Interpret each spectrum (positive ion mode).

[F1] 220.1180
202.144; 100 / 90.055; 83 C3H8NO2+ loss of C6H10O3 / 146.081; 40 C6H12NO3+ (*NC(=O)C(O)C(C)(C)CO) / 202.107; 26 C9H16NO4+ loss of H2O / 220.118; 25 C9H18NO5+ (precursor) / 184.097; 18 C9H14NO3+ loss of 2 H2O / 116.034; 13 C4H6NO3+ (*C(=O)NCCC(=O)O) / 60.045; 12 C2H6NO+ loss of C7H12O4 /
124.076; 9 C7H10NO+ loss of C2H8O4 / 132.102; 8 C6H14NO2+ loss of C3H4O3 / 86.097; 8 C5H12N+ loss of C4H6O5 / 72.045; 7 C3H6NO+ loss of C6H12O4 / 103.076; 7 C5H11O2+ (*C(O)C(C)(C)CO) / 85.065; 6 C5H9O+ loss of C4H9NO4 / 98.024; 6 C4H4NO2+ loss of C5H14O3 / 142.086; 5 C7H12NO2+ loss of C2H6O3 /
88.113; 5 C5H14N+ loss of C4H4O5 / 173.128; 5 / 203.147; 4
Assignment: Likely pantothenic acid, CC(C)(CO)C(O)C(=O)NCCC(=O)O (C9H17NO5, [M+H]+). Confidence 0.84. Eluted at 0.6 min.
Possible structures for C9H17NO5 [M+H]+ (probability): pantothenic acid, CC(C)(CO)C(O)C(=O)NCCC(=O)O 0.84; none of these 0.16

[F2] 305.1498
305.148; 100 C16H21N2O4+ (precursor) / 84.081; 69 C5H10N+ / 101.060; 39 C5H9O2+ / 187.086; 36 / 86.097; 33 C5H12N+ / 70.066; 29 C4H8N+ / 89.042; 23 / 55.055; 20 C4H7+ /
209.128; 19 C11H17N2O2+ loss of C5H4O2 / 205.097; 16 C11H13N2O2+ loss of C5H8O2 / 83.050; 14 C5H7O+ / 130.086; 13 C6H12NO2+ loss of C10H9NO2 / 72.081; 13 C4H10N+ / 187.144; 12 / 132.084; 11 / 125.071; 10 C6H9N2O+ loss of C10H12O3 /
110.072; 10 / 198.890; 9 / 157.133; 8 C8H17N2O+ loss of C8H4O3 / 116.071; 8 C5H10NO2+ loss of C11H11NO2 / 188.092; 7 / 149.059; 7 C9H9O2+ loss of C7H12N2O2 / 129.102; 7 C6H13N2O+ loss of C10H8O3 / 210.132; 7 /
100.112; 6 C6H14N+ / 60.048; 5 / 71.028; 5
Assignment: Ion formula probably C16H21N2O4+. This ion alone may not settle the call. Confidence 0.63. Eluted at 0.6 min.

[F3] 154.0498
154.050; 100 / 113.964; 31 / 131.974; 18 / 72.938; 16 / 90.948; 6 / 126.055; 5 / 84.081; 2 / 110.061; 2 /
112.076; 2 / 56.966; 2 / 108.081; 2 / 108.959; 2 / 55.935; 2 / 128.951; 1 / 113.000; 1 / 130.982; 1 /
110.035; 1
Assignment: Likely inorganic or metal-containing ion. Confidence 0.80. Eluted at 0.6 min.

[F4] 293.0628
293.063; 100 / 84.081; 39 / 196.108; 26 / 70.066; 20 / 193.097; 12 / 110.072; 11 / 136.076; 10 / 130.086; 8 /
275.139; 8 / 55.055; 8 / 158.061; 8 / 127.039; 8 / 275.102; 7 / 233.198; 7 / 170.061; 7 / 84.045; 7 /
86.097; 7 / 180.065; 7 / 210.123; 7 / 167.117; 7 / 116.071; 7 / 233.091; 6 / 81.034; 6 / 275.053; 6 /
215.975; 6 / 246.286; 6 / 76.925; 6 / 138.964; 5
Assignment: Losses from the precursor: H2O to 275.053. Fragments with one fitting formula: 86.097 C5H12N+, 84.081 C5H10N+, 81.034 C5H5O+, 70.066 C4H8N+. Commonly read as 86.097 (leucine or isoleucine immonium), 84.081 (lysine or pipecolate immonium), 70.066 (proline immonium), though other structures fit. Eluted at 0.6 min.

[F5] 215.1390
169.061; 100 / 116.071; 45 C5H10NO2+ loss of C5H9NO / 72.081; 30 C4H10N+ loss of C6H9NO3 / 125.071; 23 C6H9N2O+ loss of C4H10O2 / 133.032; 19 / 70.066; 17 C4H8N+ loss of C6H11NO3 / 84.081; 15 C5H10N+ loss of C5H9NO3 / 86.097; 15 C5H12N+ loss of C5H7NO3 /
197.091; 13 / 89.042; 12 / 84.045; 10 C4H6NO+ loss of C6H13NO2 / 215.138; 10 C10H19N2O3+ (precursor) / 179.082; 8 / 56.050; 7 C3H6N+ loss of C7H13NO3 / 170.064; 6 / 152.070; 6 C8H10NO2+ loss of C2H9NO /
187.144; 5 C9H19N2O2+ loss of CO / 100.076; 5 C5H10NO+ loss of C5H9NO2 / 137.071; 4 C7H9N2O+ loss of C3H10O2 / 169.133; 4 C9H17N2O+ loss of CH2O2
Assignment: Likely formula C10H18N2O3 ([M+H]+, ion C10H19N2O3+). Confidence 0.81. Eluted at 0.6 min.
Possible structures for C10H18N2O3 [M+H]+ (probability): Valylproline, CC(C)C(N)C(=O)N1CCCC1C(=O)O 0.10; none of these 0.90

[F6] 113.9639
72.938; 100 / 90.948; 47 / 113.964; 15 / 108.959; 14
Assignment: Likely iron adduct ion: FeC2H4NO+. Confidence 0.97. Eluted at 0.6 min.

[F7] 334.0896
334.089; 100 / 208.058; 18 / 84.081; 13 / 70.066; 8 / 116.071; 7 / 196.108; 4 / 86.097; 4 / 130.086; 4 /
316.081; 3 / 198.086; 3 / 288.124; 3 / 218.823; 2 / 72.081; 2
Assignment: Ranked ion formulas (unconfirmed): C14H17NNaO7+ (score 0.57, explains 81%); C11H21KNO8+ (score 0.43, explains 74%). If right, neutral C14H17NO7, [M+Na]+. Under C14H17NNaO7+: main product ions: 316.081 C14H15NNaO6+, 208.058 C8H11NNaO4+, 130.086 C6H12NO2+, 116.071 C5H10NO2+, 86.097 C5H12N+, 84.081 C5H10N+, 72.081 C4H10N+, 70.066 C4H8N+. Losses from the precursor: H2O to 316.081. Eluted at 0.6 min.

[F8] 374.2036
132.077; 100 C4H10N3O2+ / 87.056; 65 C3H7N2O+ / 243.109; 47 C9H15N4O4+ loss of C6H13NO2 / 226.082; 44 C9H12N3O4+ loss of C6H16N2O2 / 209.056; 29 / 86.097; 26 C5H12N+ / 84.045; 22 C4H6NO+ / 115.050; 22 C4H7N2O2+ /
298.139; 20 C13H20N3O5+ loss of C2H8N2O / 339.165; 20 / 84.081; 18 C5H10N+ / 242.149; 16 C11H20N3O3+ loss of C4H8N2O3 / 70.066; 15 C4H8N+ / 281.114; 15 C13H17N2O5+ loss of C2H11N3O / 70.029; 14 C3H4NO+ / 181.061; 13 C8H9N2O3+ loss of C7H19N3O3 /
169.060; 12 C7H9N2O3+ / 294.145; 12 C14H20N3O4+ loss of CH8N2O2 / 277.118; 11 C14H17N2O4+ loss of CH11N3O2 / 243.133; 11 C9H17N5O3+• / 340.150; 11 / 98.024; 10 C4H4NO2+ / 184.072; 9 C7H10N3O3+ loss of C8H18N2O3 / 156.077; 9 C6H10N3O2+ /
357.176; 8 / 183.114; 7 C9H15N2O2+ loss of C6H13N3O4 / 128.070; 7 C6H10NO2+ / 225.099; 6 C9H13N4O3+ loss of C6H15NO3
Assignment: Tentatively Asn-Gln-Ile, CCC(C)C(NC(=O)C(CCC(N)=O)NC(=O)C(N)CC(N)=O)C(=O)O or a related isomer (C15H27N5O6, [M+H]+). Confidence 0.51. Eluted at 0.6 min.
Possible structures for C15H27N5O6 [M+H]+ (probability): Asn-Gln-Ile, CCC(C)C(NC(=O)C(CCC(N)=O)NC(=O)C(N)CC(N)=O)C(=O)O 0.20; Asn-Gln-Leu, CC(C)CC(NC(=O)C(CCC(N)=O)NC(=O)C(N)CC(N)=O)C(=O)O 0.11; none of these 0.69

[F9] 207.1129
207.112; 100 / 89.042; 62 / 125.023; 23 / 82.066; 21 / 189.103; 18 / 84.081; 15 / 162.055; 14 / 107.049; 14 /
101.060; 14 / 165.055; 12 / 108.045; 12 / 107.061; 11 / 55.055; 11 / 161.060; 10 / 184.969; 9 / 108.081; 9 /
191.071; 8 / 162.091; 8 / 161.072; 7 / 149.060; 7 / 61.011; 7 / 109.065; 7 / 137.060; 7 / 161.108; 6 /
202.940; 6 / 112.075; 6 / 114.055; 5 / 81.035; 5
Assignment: Losses from the precursor: H2O to 189.103, CH3NO to 162.091, C2H7N to 162.055, C2H6O to 161.072. Fragments with one fitting formula: 161.108 C10H13N2+, 137.060 C8H9O2+, 114.055 C5H8NO2+, 109.065 C7H9O+, 108.081 C7H10N+, 108.045 C6H6NO+, 107.061 C6H7N2+, 107.049 C7H7O+, 101.060 C5H9O2+, 84.081 C5H10N+, 82.066 C5H8N+, 55.055 C4H7+. Commonly read as 84.081 (lysine or pipecolate immonium), though other structures fit. Eluted at 0.6 min.

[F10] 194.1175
194.117; 100 C11H16NO2+ (precursor) / 135.044; 37 C8H7O2+ loss of C3H9N / 58.066; 16 C3H8N+ loss of C8H8O2 / 188.924; 9 / 84.081; 5 C5H10N+ loss of C6H6O2 / 159.080; 4 C11H11O+ loss of H2O + NH3 / 94.065; 3 C6H8N+ loss of C5H8O2 / 176.107; 3 C11H14NO+ loss of H2O /
153.055; 3 / 177.102; 3 / 107.049; 3 C7H7O+ loss of C4H9NO / 133.076; 2 / 170.914; 2 / 56.050; 2 C3H6N+ loss of C8H10O2 / 134.097; 2 C9H12N+ loss of C2H4O2 / 138.066; 2 /
96.045; 2 C5H6NO+ loss of C6H10O / 81.034; 2 C5H5O+ loss of C6H11NO / 105.070; 2 C8H9+ loss of C3H7NO2 / 67.055; 2 C5H7+ loss of C6H9NO2 / 83.866; 1
Assignment: Tentatively (4-carboxyphenyl)methyl-trimethylazanium, C[N+](C)(C)Cc1ccc(C(=O)O)cc1 or a related isomer (C11H16NO2, [M]+). Confidence 0.51. Eluted at 0.6 min.
Possible structures for C11H16NO2 [M]+ (probability): (4-carboxyphenyl)methyl-trimethylazanium, C[N+](C)(C)Cc1ccc(C(=O)O)cc1 0.37; (3-carboxyphenyl)methyl-trimethylazanium, C[N+](C)(C)Cc1cccc(C(=O)O)c1 0.03; none of these 0.60

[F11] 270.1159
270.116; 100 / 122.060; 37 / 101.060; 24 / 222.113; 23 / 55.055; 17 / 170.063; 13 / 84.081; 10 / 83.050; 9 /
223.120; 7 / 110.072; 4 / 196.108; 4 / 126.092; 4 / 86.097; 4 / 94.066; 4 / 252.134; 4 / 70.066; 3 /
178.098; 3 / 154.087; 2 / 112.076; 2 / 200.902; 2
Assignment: Ranked ion formulas (unconfirmed): C13H20NO3S+ (score 0.72, explains 76%). If right, neutral C13H19NO3S, [M+H]+. Under C13H20NO3S+: assigned ions: 222.113 C12H16NO3+, 170.063 C8H12NOS+, 126.092 C7H12NO+, 122.060 C7H8NO+, 112.076 C6H10NO+, 101.060 C5H9O2+, 94.066 C6H8N+, 86.097 C5H12N+, 84.081 C5H10N+, 83.050 C5H7O+, 70.066 C4H8N+, 55.055 C4H7+. Losses from the precursor: CH4S to 222.113. Eluted at 0.6 min.

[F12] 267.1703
267.170; 100 C14H23N2O3+ (precursor) / 84.081; 11 C5H10N+ loss of C9H13NO3 / 101.060; 9 C5H9O2+ loss of C9H14N2O / 149.108; 8 C9H13N2+ loss of C5H10O3 / 167.118; 7 C9H15N2O+ loss of C5H8O2 / 96.045; 7 C5H6NO+ loss of C9H17NO2 / 166.086; 6 C9H12NO2+ loss of C5H11NO / 250.108; 4 /
221.129; 4 C12H17N2O2+ loss of C2H6O / 168.065; 4 C8H10NO3+ loss of C6H13N / 55.055; 4 C4H7+ / 83.050; 3 C5H7O+ loss of C9H16N2O2 / 72.082; 3 C4H10N+ loss of C10H13NO3 / 70.066; 3 C4H8N+ loss of C10H15NO3 / 120.080; 3 C8H10N+ loss of C6H13NO3
Assignment: [M+H]+ of C14H22N2O3; best candidate, uncertain: COc1cc(CCC(=O)NCCCCN)ccc1O. This scan alone may not settle the call. Confidence 0.60. Eluted at 0.6 min.
Possible structures for C14H22N2O3 [M+H]+ (probability): COc1cc(CCC(=O)NCCCCN)ccc1O 0.60; none of these 0.40

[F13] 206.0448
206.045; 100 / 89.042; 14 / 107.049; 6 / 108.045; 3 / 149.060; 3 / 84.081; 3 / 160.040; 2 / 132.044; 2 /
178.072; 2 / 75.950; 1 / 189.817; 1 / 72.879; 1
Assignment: Likely formula C10H7NO4 ([M+H]+, ion C10H8NO4+). Eluted at 0.6 min.

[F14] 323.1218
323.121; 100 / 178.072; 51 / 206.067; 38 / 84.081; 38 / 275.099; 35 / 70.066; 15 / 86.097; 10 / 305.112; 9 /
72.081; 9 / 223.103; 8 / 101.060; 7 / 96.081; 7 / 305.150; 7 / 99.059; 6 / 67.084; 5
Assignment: Losses from the precursor: H2O to 305.112. Fragments with one fitting formula: 101.060 C5H9O2+, 96.081 C6H10N+, 86.097 C5H12N+, 84.081 C5H10N+, 72.081 C4H10N+, 70.066 C4H8N+. Commonly read as 86.097 (leucine or isoleucine immonium), 84.081 (lysine or pipecolate immonium), 70.066 (proline immonium), though other structures fit. Eluted at 0.6 min.

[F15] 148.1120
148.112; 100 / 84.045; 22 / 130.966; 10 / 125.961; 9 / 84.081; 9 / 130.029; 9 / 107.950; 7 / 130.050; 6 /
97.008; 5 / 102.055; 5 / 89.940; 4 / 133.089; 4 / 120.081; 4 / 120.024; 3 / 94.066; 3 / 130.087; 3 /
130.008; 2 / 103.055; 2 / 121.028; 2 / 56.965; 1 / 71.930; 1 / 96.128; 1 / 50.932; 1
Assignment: Ion formula C10H14N+; adduct and structure open. May be an in-source fragment. Eluted at 0.6 min.

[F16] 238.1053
238.105; 100 C10H17NNaO4+ (precursor) / 148.112; 59 / 175.123; 57 / 138.055; 53 C7H8NO2+ loss of C3H9NaO2 / 101.060; 32 C5H9O2+ loss of C5H8NNaO2 / 84.081; 31 C5H10N+ loss of C5H7NaO4 / 192.065; 17 / 55.055; 16 C4H7+ loss of C6H10NNaO4 /
120.081; 15 C8H10N+ loss of C2H7NaO4 / 109.076; 11 / 134.097; 10 C9H12N+ loss of CH5NaO4 / 70.066; 9 C4H8N+ loss of C6H9NaO4 / 94.065; 9 C6H8N+ loss of C4H9NaO4 / 146.096; 9 C10H12N+ loss of H5NaO4 / 149.116; 9 / 82.066; 9 C5H8N+ loss of C5H9NaO4 /
176.126; 8 / 192.101; 8 / 193.134; 7 / 158.096; 7 / 132.897; 6 / 179.117; 6 / 132.080; 6 C9H10N+ loss of CH7NaO4 / 186.179; 6 /
137.107; 6 / 130.086; 6 C6H12NO2+ loss of C4H5NaO2 / 56.050; 6 C3H6N+ loss of C7H11NaO4 / 86.097; 6 C5H12N+ loss of C5H5NaO4
Assignment: Ion formula probably C10H17NNaO4+. This ion alone may not settle the call. Confidence 0.57. Eluted at 0.7 min.

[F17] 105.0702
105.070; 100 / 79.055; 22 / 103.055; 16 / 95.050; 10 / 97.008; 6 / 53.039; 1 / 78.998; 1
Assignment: Ion formula C8H9+; adduct and structure open. Eluted at 0.7 min.

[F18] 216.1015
121.065; 100 C8H9O+ loss of C5H5NO / 96.045; 24 C5H6NO+ loss of C8H8O / 198.113; 20 / 216.102; 16 C13H14NO2+ (precursor) / 138.091; 8 / 157.026; 8 / 84.081; 6 C5H10N+ loss of C8H4O2 / 122.068; 5 /
93.070; 4 C7H9+ loss of C6H5NO2
Assignment: Ion formula probably C13H14NO2+. Confidence 0.88. Eluted at 0.7 min.

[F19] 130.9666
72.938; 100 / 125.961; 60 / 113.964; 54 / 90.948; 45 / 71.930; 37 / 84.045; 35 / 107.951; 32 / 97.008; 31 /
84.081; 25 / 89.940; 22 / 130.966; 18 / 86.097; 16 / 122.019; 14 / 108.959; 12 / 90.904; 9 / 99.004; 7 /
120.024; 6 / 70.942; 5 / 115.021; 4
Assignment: Likely inorganic or metal-containing ion. Confidence 0.80. Eluted at 0.7 min.

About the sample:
Sample origin: Rattus norvegicus
Mass spectrometer: Q Exactive
Study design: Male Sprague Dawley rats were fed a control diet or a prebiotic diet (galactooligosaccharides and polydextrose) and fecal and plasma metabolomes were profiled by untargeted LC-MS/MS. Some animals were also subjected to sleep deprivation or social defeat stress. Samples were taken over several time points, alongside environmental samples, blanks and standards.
Sample metadata: treatment: control diet; method: C18 reverse phase, positive mode, Q Exactive; time: time point 1; strain: Sprague Dawley; latitude and longitude as deposited: 42.06 N, 87.67 W; material: feces; extract: methanol-water methanol-water (1:1)
Dataset: ONR Primary - Stool and Plasma
Keywords: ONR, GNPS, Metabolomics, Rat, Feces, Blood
